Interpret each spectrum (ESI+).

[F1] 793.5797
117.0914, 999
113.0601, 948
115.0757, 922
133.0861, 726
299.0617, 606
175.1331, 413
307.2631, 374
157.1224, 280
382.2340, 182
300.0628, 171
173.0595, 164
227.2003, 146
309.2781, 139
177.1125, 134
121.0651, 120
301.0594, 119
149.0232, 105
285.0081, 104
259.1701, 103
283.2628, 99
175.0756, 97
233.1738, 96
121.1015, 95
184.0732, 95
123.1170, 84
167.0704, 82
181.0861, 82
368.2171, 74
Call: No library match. No formula scored well. Small ions: 123.1170 C9H15+, 121.1015 C9H13+, 121.0651 C8H9O+, 117.0914 C6H13O2+, 115.0757 C6H11O2+, 113.0601 C6H9O2+. Retention 33.4 min.

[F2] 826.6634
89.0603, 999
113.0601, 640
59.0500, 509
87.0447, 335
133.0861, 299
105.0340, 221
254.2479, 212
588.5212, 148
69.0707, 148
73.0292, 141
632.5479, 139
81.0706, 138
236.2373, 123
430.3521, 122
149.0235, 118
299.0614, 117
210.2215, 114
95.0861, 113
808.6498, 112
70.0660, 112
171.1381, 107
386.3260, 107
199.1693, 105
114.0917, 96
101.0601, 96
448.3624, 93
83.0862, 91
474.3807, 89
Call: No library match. No formula scored well. Small ions: 114.0917 C6H12NO+, 113.0601 C6H9O2+, 101.0601 C5H9O2+, 95.0861 C7H11+, 89.0603 C4H9O2+, 87.0447 C4H7O2+, 83.0862 C6H11+, 81.0706 C6H9+, 73.0292 C3H5O2+, 70.0660 C4H8N+, 69.0707 C5H9+, 59.0500 C3H7O+. Commonly read as 89.0603 (polyethylene glycol unit), though other structures fit. Retention 33.4 min.

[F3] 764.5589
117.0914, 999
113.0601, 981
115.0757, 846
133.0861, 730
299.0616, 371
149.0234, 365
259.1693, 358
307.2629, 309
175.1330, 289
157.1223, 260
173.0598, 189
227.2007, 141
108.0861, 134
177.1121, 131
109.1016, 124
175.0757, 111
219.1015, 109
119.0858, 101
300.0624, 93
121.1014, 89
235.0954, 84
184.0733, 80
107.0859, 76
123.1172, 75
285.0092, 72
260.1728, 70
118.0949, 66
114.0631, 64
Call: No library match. No formula scored well. Small ions: 123.1172 C9H15+, 121.1014 C9H13+, 119.0858 C9H11+, 117.0914 C6H13O2+, 115.0757 C6H11O2+, 113.0601 C6H9O2+, 109.1016 C8H13+, 107.0859 C8H11+. Retention 33.4 min.

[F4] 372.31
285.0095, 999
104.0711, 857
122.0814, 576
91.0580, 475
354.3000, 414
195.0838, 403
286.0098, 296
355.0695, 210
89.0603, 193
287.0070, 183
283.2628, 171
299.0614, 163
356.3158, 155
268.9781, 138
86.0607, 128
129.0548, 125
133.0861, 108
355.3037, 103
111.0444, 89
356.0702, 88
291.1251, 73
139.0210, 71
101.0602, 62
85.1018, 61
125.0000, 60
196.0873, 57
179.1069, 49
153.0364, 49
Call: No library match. No formula scored well. Small ions: 122.0814 C4H12NO3+, 111.0444 C6H7O2+, 104.0711 C4H10NO2+, 101.0602 C5H9O2+, 89.0603 C4H9O2+, 86.0607 C4H8NO+, 85.1018 C6H13+. Commonly read as 89.0603 (polyethylene glycol unit), though other structures fit. Retention 33.4 min.

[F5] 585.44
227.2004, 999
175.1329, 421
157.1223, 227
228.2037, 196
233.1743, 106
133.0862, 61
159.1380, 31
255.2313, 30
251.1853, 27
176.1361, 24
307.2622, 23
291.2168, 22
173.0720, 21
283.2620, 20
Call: Best ion formula, uncertain: C29H62NO10+. The selected precursor is its M+1 isotope peak. Retention 33.4 min.

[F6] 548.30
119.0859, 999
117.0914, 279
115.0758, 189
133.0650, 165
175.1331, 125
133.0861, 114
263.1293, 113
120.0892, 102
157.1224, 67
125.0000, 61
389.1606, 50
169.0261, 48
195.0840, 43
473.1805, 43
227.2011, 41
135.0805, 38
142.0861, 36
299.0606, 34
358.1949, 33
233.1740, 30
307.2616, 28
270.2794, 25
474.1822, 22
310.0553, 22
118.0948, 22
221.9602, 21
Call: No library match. No formula scored well. Small ions: 119.0859 C9H11+, 117.0914 C6H13O2+, 115.0758 C6H11O2+. Retention 33.5 min.

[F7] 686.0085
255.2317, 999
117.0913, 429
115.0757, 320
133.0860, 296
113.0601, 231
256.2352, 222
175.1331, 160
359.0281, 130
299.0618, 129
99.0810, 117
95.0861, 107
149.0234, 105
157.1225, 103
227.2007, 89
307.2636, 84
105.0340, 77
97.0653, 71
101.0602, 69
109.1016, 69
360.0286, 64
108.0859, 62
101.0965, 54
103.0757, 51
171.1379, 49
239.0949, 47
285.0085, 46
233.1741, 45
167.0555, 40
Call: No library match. No formula scored well. Small ions: 117.0913 C6H13O2+, 115.0757 C6H11O2+, 113.0601 C6H9O2+, 109.1016 C8H13+, 103.0757 C5H11O2+, 101.0965 C6H13O+, 101.0602 C5H9O2+, 99.0810 C6H11O+, 97.0653 C6H9O+, 95.0861 C7H11+. Retention 33.5 min.

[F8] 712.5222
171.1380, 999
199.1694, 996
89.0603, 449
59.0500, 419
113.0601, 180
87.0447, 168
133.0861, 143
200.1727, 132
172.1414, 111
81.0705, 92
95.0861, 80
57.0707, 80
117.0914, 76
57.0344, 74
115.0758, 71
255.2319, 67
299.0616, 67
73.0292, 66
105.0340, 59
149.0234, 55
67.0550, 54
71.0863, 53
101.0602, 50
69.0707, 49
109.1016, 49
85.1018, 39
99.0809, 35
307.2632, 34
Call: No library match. No formula scored well. Small ions: 117.0914 C6H13O2+, 115.0758 C6H11O2+, 113.0601 C6H9O2+, 101.0602 C5H9O2+, 95.0861 C7H11+, 89.0603 C4H9O2+, 87.0447 C4H7O2+, 81.0705 C6H9+, 73.0292 C3H5O2+, 71.0863 C5H11+, 67.0550 C5H7+, 59.0500 C3H7O+, 57.0707 C4H9+, 57.0344 C3H5O+. Commonly read as 89.0603 (polyethylene glycol unit), though other structures fit. Retention 33.5 min.

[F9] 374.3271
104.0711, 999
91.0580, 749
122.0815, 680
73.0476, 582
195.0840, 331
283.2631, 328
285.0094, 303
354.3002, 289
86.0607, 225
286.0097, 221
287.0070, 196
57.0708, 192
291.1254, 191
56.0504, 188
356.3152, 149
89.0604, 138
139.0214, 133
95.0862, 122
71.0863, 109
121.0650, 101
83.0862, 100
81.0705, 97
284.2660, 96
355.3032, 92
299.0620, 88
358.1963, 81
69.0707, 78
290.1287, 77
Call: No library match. No formula scored well. Small ions: 122.0815 C4H12NO3+, 121.0650 C8H9O+, 104.0711 C4H10NO2+, 95.0862 C7H11+, 89.0604 C4H9O2+, 86.0607 C4H8NO+, 83.0862 C6H11+, 81.0705 C6H9+, 71.0863 C5H11+, 69.0707 C5H9+, 57.0708 C4H9+. Retention 33.5 min.

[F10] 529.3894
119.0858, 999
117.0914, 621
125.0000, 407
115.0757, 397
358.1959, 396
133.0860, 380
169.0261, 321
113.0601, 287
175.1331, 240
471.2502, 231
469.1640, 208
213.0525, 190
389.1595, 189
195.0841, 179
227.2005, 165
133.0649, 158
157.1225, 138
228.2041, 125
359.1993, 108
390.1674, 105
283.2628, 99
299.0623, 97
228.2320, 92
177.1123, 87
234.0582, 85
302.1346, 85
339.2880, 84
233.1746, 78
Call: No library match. No formula scored well. Small ions: 119.0858 C9H11+, 117.0914 C6H13O2+, 115.0757 C6H11O2+, 113.0601 C6H9O2+. Retention 33.5 min.

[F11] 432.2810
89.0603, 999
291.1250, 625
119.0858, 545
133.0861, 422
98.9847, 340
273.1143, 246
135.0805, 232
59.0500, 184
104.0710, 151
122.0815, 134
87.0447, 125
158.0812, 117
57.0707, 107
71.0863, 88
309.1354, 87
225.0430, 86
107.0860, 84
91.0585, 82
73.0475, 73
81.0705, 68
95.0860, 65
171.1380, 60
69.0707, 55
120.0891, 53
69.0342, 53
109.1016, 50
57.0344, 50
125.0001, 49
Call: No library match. No formula scored well. Small ions: 122.0815 C4H12NO3+, 119.0858 C9H11+, 109.1016 C8H13+, 107.0860 C8H11+, 104.0710 C4H10NO2+, 95.0860 C7H11+, 89.0603 C4H9O2+, 87.0447 C4H7O2+, 81.0705 C6H9+, 71.0863 C5H11+, 69.0707 C5H9+, 69.0342 C4H5O+, 59.0500 C3H7O+, 57.0707 C4H9+. Commonly read as 89.0603 (polyethylene glycol unit), though other structures fit. Retention 33.5 min.

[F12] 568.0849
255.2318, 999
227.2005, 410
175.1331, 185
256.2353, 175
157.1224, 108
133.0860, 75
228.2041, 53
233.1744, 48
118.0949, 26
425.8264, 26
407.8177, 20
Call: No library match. No formula scored well. Retention 33.5 min.

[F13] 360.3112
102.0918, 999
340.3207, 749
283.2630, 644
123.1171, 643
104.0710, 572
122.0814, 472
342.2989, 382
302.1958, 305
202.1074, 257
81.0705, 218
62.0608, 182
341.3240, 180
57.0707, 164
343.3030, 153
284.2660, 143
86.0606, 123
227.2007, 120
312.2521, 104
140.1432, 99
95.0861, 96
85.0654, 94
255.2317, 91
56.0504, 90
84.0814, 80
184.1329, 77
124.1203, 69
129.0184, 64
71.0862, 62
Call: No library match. No formula scored well. Small ions: 123.1171 C9H15+, 122.0814 C4H12NO3+, 104.0710 C4H10NO2+, 102.0918 C5H12NO+, 95.0861 C7H11+, 86.0606 C4H8NO+, 85.0654 C5H9O+, 84.0814 C5H10N+, 81.0705 C6H9+, 71.0862 C5H11+, 62.0608 C2H8NO+, 57.0707 C4H9+. Retention 33.5 min.

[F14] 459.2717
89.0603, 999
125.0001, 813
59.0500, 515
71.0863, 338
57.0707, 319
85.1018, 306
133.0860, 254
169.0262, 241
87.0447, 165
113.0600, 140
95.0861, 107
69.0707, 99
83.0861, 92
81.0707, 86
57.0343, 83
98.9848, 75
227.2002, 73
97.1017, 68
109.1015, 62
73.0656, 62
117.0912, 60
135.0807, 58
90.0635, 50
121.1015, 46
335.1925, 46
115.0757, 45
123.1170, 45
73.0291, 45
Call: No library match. No formula scored well. Small ions: 117.0912 C6H13O2+, 113.0600 C6H9O2+, 109.1015 C8H13+, 97.1017 C7H13+, 95.0861 C7H11+, 89.0603 C4H9O2+, 87.0447 C4H7O2+, 85.1018 C6H13+, 83.0861 C6H11+, 81.0707 C6H9+, 73.0656 C4H9O+, 71.0863 C5H11+, 69.0707 C5H9+, 59.0500 C3H7O+, 57.0707 C4H9+, 57.0343 C3H5O+. Commonly read as 89.0603 (polyethylene glycol unit), though other structures fit. Retention 33.5 min.

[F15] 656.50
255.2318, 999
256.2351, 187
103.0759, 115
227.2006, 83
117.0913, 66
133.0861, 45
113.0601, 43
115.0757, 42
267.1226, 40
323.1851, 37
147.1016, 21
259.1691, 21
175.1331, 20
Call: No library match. No formula scored well. Small ions: 117.0913 C6H13O2+, 103.0759 C5H11O2+. Retention 33.6 min.

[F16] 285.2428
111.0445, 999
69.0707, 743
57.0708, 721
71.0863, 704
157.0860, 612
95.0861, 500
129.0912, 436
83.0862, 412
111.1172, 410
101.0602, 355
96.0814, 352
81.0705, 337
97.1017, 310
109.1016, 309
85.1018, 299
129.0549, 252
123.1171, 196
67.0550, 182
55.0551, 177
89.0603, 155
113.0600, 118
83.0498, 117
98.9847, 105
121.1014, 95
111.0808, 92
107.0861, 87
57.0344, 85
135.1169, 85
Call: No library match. No formula scored well. Small ions: 129.0912 C7H13O2+, 129.0549 C6H9O3+, 123.1171 C9H15+, 113.0600 C6H9O2+, 111.1172 C8H15+, 111.0808 C7H11O+, 109.1016 C8H13+, 101.0602 C5H9O2+, 97.1017 C7H13+, 95.0861 C7H11+, 89.0603 C4H9O2+, 85.1018 C6H13+, 83.0862 C6H11+, 83.0498 C5H7O+, 81.0705 C6H9+, 71.0863 C5H11+, 69.0707 C5H9+, 67.0550 C5H7+, 57.0708 C4H9+. Commonly read as 89.0603 (polyethylene glycol unit), though other structures fit. Retention 33.6 min.

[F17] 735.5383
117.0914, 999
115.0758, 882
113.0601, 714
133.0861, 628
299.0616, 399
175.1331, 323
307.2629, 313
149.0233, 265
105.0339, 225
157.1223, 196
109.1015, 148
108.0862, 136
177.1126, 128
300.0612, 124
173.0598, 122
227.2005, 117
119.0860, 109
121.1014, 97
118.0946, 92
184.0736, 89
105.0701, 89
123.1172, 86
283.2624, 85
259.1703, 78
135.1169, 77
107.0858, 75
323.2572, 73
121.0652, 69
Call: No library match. No formula scored well. Small ions: 135.1169 C10H15+, 123.1172 C9H15+, 121.1014 C9H13+, 121.0652 C8H9O+, 119.0860 C9H11+, 117.0914 C6H13O2+, 115.0758 C6H11O2+, 113.0601 C6H9O2+, 109.1015 C8H13+, 107.0858 C8H11+, 105.0701 C8H9+. Retention 33.6 min.

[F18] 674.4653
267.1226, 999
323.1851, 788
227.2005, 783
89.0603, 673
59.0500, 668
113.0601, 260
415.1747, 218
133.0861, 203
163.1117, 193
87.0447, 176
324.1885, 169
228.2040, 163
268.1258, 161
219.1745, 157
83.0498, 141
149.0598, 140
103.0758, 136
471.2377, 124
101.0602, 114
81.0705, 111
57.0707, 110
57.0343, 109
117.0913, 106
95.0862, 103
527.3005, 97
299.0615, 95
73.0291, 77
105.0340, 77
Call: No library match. No formula scored well. Small ions: 117.0913 C6H13O2+, 113.0601 C6H9O2+, 103.0758 C5H11O2+, 101.0602 C5H9O2+, 95.0862 C7H11+, 89.0603 C4H9O2+, 87.0447 C4H7O2+, 83.0498 C5H7O+, 81.0705 C6H9+, 73.0291 C3H5O2+, 59.0500 C3H7O+, 57.0707 C4H9+, 57.0343 C3H5O+. Commonly read as 89.0603 (polyethylene glycol unit), though other structures fit. Retention 33.6 min.

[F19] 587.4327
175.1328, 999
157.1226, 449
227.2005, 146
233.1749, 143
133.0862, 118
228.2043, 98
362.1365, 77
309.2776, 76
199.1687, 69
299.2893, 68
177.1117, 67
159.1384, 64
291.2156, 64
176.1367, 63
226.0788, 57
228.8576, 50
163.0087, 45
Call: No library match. No formula scored well. Small ions: 159.1384 C9H19O2+. Retention 33.6 min.

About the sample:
Organism or sample type: Theonella swinhoei
Instrument: Q Exactive
Study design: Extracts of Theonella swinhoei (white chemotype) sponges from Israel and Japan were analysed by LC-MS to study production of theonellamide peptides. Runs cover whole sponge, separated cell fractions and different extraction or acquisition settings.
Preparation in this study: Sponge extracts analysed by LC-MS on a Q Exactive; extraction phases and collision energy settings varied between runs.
Dataset: Theonella swinhoei (white chemotype)
